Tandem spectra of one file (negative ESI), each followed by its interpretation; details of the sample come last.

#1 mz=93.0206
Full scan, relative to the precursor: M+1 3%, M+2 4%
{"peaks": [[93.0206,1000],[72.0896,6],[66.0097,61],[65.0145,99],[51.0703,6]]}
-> Ion C3HN4-, likely [M-H]- of C3H2N4; structure open. It comes off at 403 s. CE 40.

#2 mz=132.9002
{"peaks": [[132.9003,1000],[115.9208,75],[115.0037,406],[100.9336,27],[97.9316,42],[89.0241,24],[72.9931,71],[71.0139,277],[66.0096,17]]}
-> Not annotated. The spectrum may be mixed. It comes off at 403 s. CE 40.

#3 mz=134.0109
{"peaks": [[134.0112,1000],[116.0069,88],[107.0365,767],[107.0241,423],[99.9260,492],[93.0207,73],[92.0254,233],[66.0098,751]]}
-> No confident match or formula. The spectrum may be mixed. It comes off at 402 s. CE 40.

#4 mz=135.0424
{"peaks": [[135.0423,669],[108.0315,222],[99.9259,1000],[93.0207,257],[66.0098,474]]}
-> Ion C4H3N6-, likely [M-H]- of C4H4N6; structure open. The spectrum may be mixed. It comes off at 403 s. CE 40.

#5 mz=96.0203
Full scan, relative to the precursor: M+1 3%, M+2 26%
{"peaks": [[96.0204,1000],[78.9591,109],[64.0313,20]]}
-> Ion formula C3H2N3O-; adduct and structure open. This scan alone may not settle the call. It comes off at 403 s. CE 40.

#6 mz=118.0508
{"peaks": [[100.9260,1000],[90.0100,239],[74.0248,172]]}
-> Ion formula C4H8NO3-; adduct and structure open. The spectrum may be mixed. It comes off at 402 s. CE 25.

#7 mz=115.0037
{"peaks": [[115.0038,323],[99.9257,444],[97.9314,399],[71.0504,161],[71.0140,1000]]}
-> Ion C4H3O4-, likely [M-H]- of C4H4O4; structure open. The spectrum may be mixed. It comes off at 402 s. CE 10.

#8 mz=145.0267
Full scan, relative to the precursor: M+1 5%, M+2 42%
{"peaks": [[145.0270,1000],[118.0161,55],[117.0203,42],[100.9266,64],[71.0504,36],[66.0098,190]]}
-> Ion C5HN6-, likely [M-H]- of C5H2N6; structure open. It comes off at 403 s. CE 40.

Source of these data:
MS platform: Thermo Orbitrap Exploris 120
Run details: run type: pooled QC; material: Colon; chromatography: HILIC; Atlantis Premier BEH Z-HILIC Column (2.1 × 100 mm, 1.7 μm)
Data set: Metabolic Flux Analysis of Glycolysis and the Pentose Phosphate Pathway Using U-¹³C-Glucose Stable Isotope Tracing in WT type and TIGAR-knockout HIEC-6 cells
